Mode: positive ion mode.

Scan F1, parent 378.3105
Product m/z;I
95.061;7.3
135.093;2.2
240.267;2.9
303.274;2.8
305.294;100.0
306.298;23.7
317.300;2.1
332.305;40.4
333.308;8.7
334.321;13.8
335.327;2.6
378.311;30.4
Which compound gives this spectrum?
Losses from the precursor: CO2 to 334.321, CH2O2 to 332.305. Small ions: 95.061 C5H7N2+. Formula candidates: C22H40N3O2+ (score 0.42, explains 46%). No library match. Retention time: 5.5 min.

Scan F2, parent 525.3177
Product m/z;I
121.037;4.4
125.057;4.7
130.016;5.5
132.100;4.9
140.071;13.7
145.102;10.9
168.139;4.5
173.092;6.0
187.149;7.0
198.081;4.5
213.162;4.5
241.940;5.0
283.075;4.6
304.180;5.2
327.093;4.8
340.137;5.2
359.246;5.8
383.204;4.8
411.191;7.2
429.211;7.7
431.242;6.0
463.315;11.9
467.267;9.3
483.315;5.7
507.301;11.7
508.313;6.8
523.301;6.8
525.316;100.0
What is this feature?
Best ion formula, uncertain: C30H46NaO6+. This scan alone may not settle the call. Retention time: 5.5 min.

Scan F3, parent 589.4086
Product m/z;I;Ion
119.085;9.8;C9H11+
135.116;22.4;
145.101;11.9;C11H13+
149.132;10.7;C11H17+
159.116;10.2;C12H15+
175.151;13.2;
187.147;13.3;C14H19+
189.165;16.5;
191.178;8.4;
193.157;8.9;
199.149;11.9;C15H19+
201.162;31.6;
203.178;9.5;C15H23+
205.159;10.1;C14H21O+
215.181;11.2;
219.174;18.8;C15H23O+
245.189;11.3;C17H25O+
253.194;9.4;C19H25+
255.212;10.0;
267.209;9.8;
273.220;10.9;C19H29O+
285.220;8.8;C20H29O+
381.313;14.2;C27H41O+
421.345;100.0;C30H45O+
422.348;26.6;
423.357;10.0;
439.357;44.4;C30H47O2+
440.359;14.6;
What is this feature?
Ion C35H57O7+, likely [M+H]+ of C35H56O7; structure open. Retention time: 5.6 min.

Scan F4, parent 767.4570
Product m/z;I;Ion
109.101;9.9;C8H13+
135.117;8.4;C10H15+
141.018;44.1;C6H5O4+
159.029;8.7;C6H7O5+
161.131;7.9;C12H17+
163.149;10.4;
175.148;9.7;C13H19+
177.163;9.3;C13H21+
189.164;14.3;C14H21+
195.175;8.6;C13H23O+
201.163;14.4;C15H21+
203.179;33.4;C15H23+
205.159;7.8;C14H21O+
207.174;15.1;C14H23O+
215.179;16.0;C16H23+
217.194;28.5;C16H25+
221.190;14.9;C15H25O+
229.193;12.3;
233.189;11.4;C16H25O+
247.205;18.9;C17H27O+
315.269;8.4;C22H35O+
383.333;9.1;
405.349;15.5;C30H45+
423.360;100.0;C30H47O+
424.364;38.1;
441.372;80.5;C30H49O2+
442.375;28.0;
599.391;12.9;C36H55O7+
Best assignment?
Likely Soyasaponin IV, CC1(C)CC(O)C2(C)CCC3(C)C(=CCC4C5(C)CCC(OC6OC(C(=O)O)C(O)C(O)C6OC6OCC(O)C(O)C6O)C(C)(CO)C5CCC43C)C2C1 or a close isomer (C41H66O13, [M+H]+). Retention time: 5.5 min.
Ranked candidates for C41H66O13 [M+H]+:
31% Soyasaponin IV, CC1(C)CC(O)C2(C)CCC3(C)C(=CCC4C5(C)CCC(OC6OC(C(=O)O)C(O)C(O)C6OC6OCC(O)C(O)C6O)C(C)(CO)C5CCC43C)C2C1
5% CC1(C)CC(O)C2(C)CCC3(C)C(=CCC4C5(C)CCC(OC6OC(C(=O)O)C(O)C(O)C6OC6OC(CO)C(O)C6O)C(C)(CO)C5CCC43C)C2C1
64% none of these

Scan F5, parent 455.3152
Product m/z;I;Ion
95.086;35.6;C7H11+
119.087;41.5;
131.087;50.6;
133.101;60.8;C10H13+
135.118;53.0;
145.101;58.7;C11H13+
147.117;86.9;C11H15+
159.116;100.0;
161.131;80.1;C12H17+
163.149;43.6;C12H19+
169.102;38.9;
171.116;86.0;C13H15+
173.133;75.2;C13H17+
174.134;37.1;
175.146;76.0;
185.132;73.2;C14H17+
186.136;33.0;
187.148;95.7;C14H19+
189.164;62.6;C14H21+
199.149;40.4;C15H19+
201.164;74.1;C15H21+
203.142;58.7;C14H19O+
205.159;50.3;C14H21O+
211.148;43.2;C16H19+
215.176;34.4;
217.158;36.6;C15H21O+
231.140;45.5;
437.307;44.5;
What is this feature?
The ion is C29H43O4+. Retention time: 5.7 min.

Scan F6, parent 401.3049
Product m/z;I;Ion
95.084;25.0;
101.058;28.6;
105.070;52.2;C8H9+
107.085;61.3;C8H11+
119.087;28.5;
123.117;24.5;C9H15+
133.102;51.1;C10H13+
135.115;31.6;
145.101;40.7;C11H13+
147.117;67.0;C11H15+
157.102;41.0;
159.116;100.0;C12H15+
161.133;65.6;C12H17+
171.116;37.5;C13H15+
173.133;40.7;
175.112;29.2;C12H15O+
175.152;30.6;
177.126;44.5;C12H17O+
185.132;26.4;C14H17+
199.148;85.5;C15H19+
213.164;69.0;C16H21+
215.178;39.5;C16H23+
227.180;27.6;C17H23+
241.195;31.7;C18H25+
319.241;26.4;C24H31+ (loss of C2H10O3)
337.256;44.8;
383.297;57.2;
384.295;33.6;
What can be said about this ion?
Tentatively CCOC(=O)CCC(C)C1CCC2C3C(O)C(O)C4CC(O)CCC4(C)C3CCC12C (C26H44O5, [M+H-2H2O]+). Class: Steroids and steroid derivatives. Retention time: 5.8 min.
Ranked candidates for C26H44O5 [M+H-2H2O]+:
54% CCOC(=O)CCC(C)C1CCC2C3C(O)C(O)C4CC(O)CCC4(C)C3CCC12C
3% CC(CCC(=O)OCCO)C1CCC2C3C(O)CC4CC(O)CCC4(C)C3CCC12C
43% none of these

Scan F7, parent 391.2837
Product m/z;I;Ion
109.102;11.8;C8H13+
131.086;9.3;C10H11+
135.117;7.8;C10H15+
145.101;51.7;C11H13+
149.134;10.6;
155.082;6.3;
157.102;15.6;C12H13+
159.115;12.3;
161.130;7.3;
173.129;7.9;
199.147;23.6;C15H19+
201.165;17.7;
204.980;7.1;
213.161;17.8;
215.178;23.6;C16H23+
227.184;8.1;
229.056;6.1;
254.201;6.4;
261.183;6.0;
274.204;5.8;
309.257;100.0;C23H33+ (loss of CH6O4)
310.260;13.3;
311.269;8.1;
337.257;12.8;
355.263;30.8;C24H35O2+ (loss of 2 H2O)
356.265;10.1;
373.273;12.3;C24H37O3+ (loss of H2O)
389.248;9.8;
Which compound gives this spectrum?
Tentatively 12-Ketolithocholic acid, CC(CCC(=O)O)C1CCC2C3CCC4CC(O)CCC4(C)C3CC(=O)C12C (C24H38O4, [M+H]+). Class: Steroids and steroid derivatives. Retention time: 5.7 min.
Ranked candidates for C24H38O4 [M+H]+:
53% 12-Ketolithocholic acid, CC(CCC(=O)O)C1CCC2C3CCC4CC(O)CCC4(C)C3CC(=O)C12C
5% CC(CC(O)C(=O)O)C1CCC2C3CCC4CCCCC4(C)C3CC(=O)C12C
4% 7beta-Hydroxy-12-oxo-5beta-cholan-24-oic Acid, CC(CCC(=O)O)C1CCC2C3C(O)CC4CCCCC4(C)C3CC(=O)C12C
38% none of these

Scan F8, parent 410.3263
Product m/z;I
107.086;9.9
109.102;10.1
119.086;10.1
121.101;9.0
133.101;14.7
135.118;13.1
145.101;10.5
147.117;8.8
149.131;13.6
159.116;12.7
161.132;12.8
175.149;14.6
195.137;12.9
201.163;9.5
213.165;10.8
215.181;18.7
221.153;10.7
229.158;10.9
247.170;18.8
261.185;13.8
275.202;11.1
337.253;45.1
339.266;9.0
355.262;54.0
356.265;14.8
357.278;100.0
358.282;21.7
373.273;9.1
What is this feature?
[M+NH4]+ of C24H40O4: Deoxycholic acid, CC(CCC(=O)O)C1CCC2C3CCC4CC(O)CCC4(C)C3CC(O)C12C, or an isomer much like it. Retention time: 6.0 min.

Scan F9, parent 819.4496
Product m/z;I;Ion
120.081;1.5;
121.083;0.8;
129.105;0.8;
132.134;0.8;
136.062;0.8;
186.110;0.8;
189.160;1.3;
195.065;0.7;C10H11O4+
204.088;1.1;
212.039;0.9;
213.087;1.0;C12H14NaO2+
217.093;1.1;
269.071;0.8;
280.105;0.8;
299.077;1.6;
343.063;2.1;C12H16NaO10+
344.056;0.8;
361.075;17.8;C14H17O11+
362.089;1.8;
363.082;0.7;
379.073;0.8;
409.160;1.0;C31H21O+
481.364;1.0;C30H50NaO3+
498.305;0.7;
572.738;0.7;
614.828;0.9;
804.443;0.9;
819.450;100.0;C42H68NaO14+ (precursor)
What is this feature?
Ion C42H68NaO14+, likely [M+Na]+ of C42H68O14; structure open. Retention time: 5.5 min.
Ranked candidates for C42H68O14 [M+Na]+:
39% Soyasaponin III, CC1(C)CC(O)C2(C)CCC3(C)C(=CCC4C5(C)CCC(OC6OC(C(=O)O)C(O)C(O)C6OC6OC(CO)C(O)C(O)C6O)C(C)(CO)C5CCC43C)C2C1
6% CC1(C)CC2C3=CCC4C5(C)CCC(OC6OC(C(=O)O)C(O)C(O)C6OC6OC(CO)C(O)C(O)C6O)C(C)(CO)C5CCC4(C)C3(C)CCC2(C)CC1O
55% none of these

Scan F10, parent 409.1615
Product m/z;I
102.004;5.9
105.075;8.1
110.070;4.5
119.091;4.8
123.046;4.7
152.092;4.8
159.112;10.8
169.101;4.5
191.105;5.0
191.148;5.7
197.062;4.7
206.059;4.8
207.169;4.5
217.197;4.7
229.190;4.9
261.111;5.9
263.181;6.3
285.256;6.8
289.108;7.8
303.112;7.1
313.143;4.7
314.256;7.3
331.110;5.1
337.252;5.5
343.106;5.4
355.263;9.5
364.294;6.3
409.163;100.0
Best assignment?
Best ion formula, uncertain: C22H26NaO6+. This scan alone may not settle the call. Retention time: 5.3 min.

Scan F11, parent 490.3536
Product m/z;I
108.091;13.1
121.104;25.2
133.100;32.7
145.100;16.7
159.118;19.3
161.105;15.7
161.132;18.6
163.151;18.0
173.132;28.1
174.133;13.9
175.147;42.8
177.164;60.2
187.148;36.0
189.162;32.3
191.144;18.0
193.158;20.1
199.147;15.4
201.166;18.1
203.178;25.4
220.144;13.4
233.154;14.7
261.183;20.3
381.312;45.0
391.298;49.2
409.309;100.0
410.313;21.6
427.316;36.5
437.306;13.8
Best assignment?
Best ion formula, uncertain: C29H48NO5+. This ion alone may not settle the call. Retention time: 6.1 min.

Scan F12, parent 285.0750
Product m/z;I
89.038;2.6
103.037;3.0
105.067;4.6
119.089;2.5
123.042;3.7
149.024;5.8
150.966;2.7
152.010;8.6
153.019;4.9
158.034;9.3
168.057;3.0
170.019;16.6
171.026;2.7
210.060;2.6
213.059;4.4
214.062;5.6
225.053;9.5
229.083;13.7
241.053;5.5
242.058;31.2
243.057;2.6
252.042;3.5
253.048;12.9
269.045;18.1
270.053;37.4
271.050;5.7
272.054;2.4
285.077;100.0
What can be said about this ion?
The ion is C16H13O5+. Retention time: 5.3 min.

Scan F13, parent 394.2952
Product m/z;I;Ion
91.052;2.2;
93.067;2.8;
96.044;68.0;C5H6NO+
97.097;2.1;
105.075;2.2;
107.096;2.1;
115.087;6.2;
117.984;2.0;
118.941;2.2;
131.000;3.8;
161.134;2.1;
189.873;2.3;
192.063;2.0;
193.052;2.2;
197.034;2.2;
209.989;1.9;
218.197;2.0;
219.151;2.2;
278.148;2.2;
281.106;2.2;
295.237;2.7;
311.072;2.0;
316.888;2.0;
325.210;2.4;
331.332;2.5;
378.308;2.1;
392.293;2.6;
394.294;100.0;C23H40NO4+ (precursor)
Best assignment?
Best ion formula, uncertain: C23H40NO4+. Retention time: 5.9 min.

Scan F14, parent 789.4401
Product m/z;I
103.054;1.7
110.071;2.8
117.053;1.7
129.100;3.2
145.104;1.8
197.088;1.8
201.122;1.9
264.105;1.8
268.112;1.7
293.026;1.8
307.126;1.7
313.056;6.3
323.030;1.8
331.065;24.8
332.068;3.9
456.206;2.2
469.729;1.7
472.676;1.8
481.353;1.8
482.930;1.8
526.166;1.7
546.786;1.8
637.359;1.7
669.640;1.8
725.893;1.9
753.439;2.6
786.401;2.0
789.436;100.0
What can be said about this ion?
Small ions: 110.071 C5H8N3+, 103.054 C8H7+. No formula scored well. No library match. Retention time: 5.5 min.

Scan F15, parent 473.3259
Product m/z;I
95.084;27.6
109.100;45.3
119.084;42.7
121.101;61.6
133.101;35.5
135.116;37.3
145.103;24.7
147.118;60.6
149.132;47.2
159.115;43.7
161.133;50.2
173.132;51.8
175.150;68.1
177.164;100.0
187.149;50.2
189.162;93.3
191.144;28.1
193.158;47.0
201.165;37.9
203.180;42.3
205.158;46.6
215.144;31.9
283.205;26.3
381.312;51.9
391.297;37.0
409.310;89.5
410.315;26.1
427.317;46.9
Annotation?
Ion C29H45O5+, likely [M+H]+ of C29H44O5; structure open. Retention time: 6.1 min.

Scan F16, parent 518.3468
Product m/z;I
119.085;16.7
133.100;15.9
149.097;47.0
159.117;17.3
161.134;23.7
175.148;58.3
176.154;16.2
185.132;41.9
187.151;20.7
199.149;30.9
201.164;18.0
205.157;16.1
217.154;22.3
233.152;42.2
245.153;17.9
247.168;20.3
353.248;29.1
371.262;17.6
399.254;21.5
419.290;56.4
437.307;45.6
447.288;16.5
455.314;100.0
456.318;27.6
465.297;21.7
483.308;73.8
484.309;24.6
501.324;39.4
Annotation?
The ion is C30H48NO6+. This scan alone may not settle the call. Retention time: 5.6 min.

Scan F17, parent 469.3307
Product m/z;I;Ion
119.085;19.7;C9H11+
133.100;20.3;C10H13+
135.117;14.3;C10H15+
145.101;18.5;C11H13+
147.116;23.7;C11H15+
149.097;17.6;C10H13O+
149.132;32.1;C11H17+
159.117;42.4;C12H15+
161.134;26.5;
171.115;12.6;
173.132;23.5;C13H17+
175.148;21.6;C13H19+
185.132;22.2;C14H17+
187.148;41.8;C14H19+
189.162;22.2;
191.179;18.5;C14H23+
196.111;16.1;
197.118;100.0;
198.124;13.3;
203.179;28.2;C15H23+
211.150;17.2;
215.179;16.5;C16H23+
219.137;23.1;C14H19O2+
231.138;22.3;C15H19O2+
233.151;24.1;
257.153;22.3;C17H21O2+
275.163;16.3;C17H23O3+
451.320;14.7;C30H43O3+ (loss of H2O)
Best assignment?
The ion is C30H45O4+. Retention time: 5.7 min.

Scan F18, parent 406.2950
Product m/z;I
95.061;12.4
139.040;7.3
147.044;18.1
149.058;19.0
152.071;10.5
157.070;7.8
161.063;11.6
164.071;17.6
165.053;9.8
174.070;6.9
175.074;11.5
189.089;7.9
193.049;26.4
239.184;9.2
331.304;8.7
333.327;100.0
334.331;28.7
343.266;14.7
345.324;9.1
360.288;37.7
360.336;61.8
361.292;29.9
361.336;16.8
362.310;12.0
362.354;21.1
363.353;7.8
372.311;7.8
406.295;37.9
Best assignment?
The ion is C24H40NO4+. This scan alone may not settle the call. Much of the strong signal is not assigned to this ion. Retention time: 6.1 min.

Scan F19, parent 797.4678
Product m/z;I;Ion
133.101;8.7;C10H13+
135.116;9.2;C10H15+
141.018;42.5;C6H5O4+
145.050;9.1;C6H9O4+
149.132;9.8;C11H17+
159.029;13.4;C6H7O5+
163.060;10.6;C6H11O5+
163.148;11.2;C12H19+
177.163;10.0;C13H21+
189.163;14.8;C14H21+
191.178;9.0;C14H23+
201.164;13.9;C15H21+
203.179;32.7;C15H23+
207.174;10.6;C14H23O+
215.179;11.1;C16H23+
217.194;21.1;C16H25+
219.174;14.4;C15H23O+
221.191;14.8;C15H25O+
229.194;11.5;C17H25+
233.190;11.8;C16H25O+
247.204;15.4;C17H27O+
405.350;21.5;C30H45+
409.161;26.2;
423.361;100.0;C30H47O+
424.364;32.8;
441.372;71.5;C30H49O2+
442.376;24.3;
599.391;11.5;C36H55O7+
Identity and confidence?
[M+H]+ of C42H68O14; a weak lead is Soyasaponin III, CC1(C)CC(O)C2(C)CCC3(C)C(=CCC4C5(C)CCC(OC6OC(C(=O)O)C(O)C(O)C6OC6OC(CO)C(O)C(O)C6O)C(C)(CO)C5CCC43C)C2C1 or something close to it. Class: Prenol lipids. Retention time: 5.5 min.
Ranked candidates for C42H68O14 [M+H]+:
68% Soyasaponin III, CC1(C)CC(O)C2(C)CCC3(C)C(=CCC4C5(C)CCC(OC6OC(C(=O)O)C(O)C(O)C6OC6OC(CO)C(O)C(O)C6O)C(C)(CO)C5CCC43C)C2C1
7% CC1(C)CC2C3=CCC4C5(C)CCC(OC6OC(C(=O)O)C(O)C(O)C6OC6OC(CO)C(O)C(O)C6O)C(C)(CO)C5CCC4(C)C3(C)CCC2(C)CC1O
25% none of these

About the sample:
Organism or sample type: Mus musculus
Acquired on: impact
Study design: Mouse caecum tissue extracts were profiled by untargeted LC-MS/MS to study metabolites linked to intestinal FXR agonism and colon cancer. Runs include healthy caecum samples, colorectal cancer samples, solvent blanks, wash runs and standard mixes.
Extract: methanol-water (1:1)
Method: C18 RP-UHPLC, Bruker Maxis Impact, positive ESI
Health: healthy
Material: caecum tissue
Study: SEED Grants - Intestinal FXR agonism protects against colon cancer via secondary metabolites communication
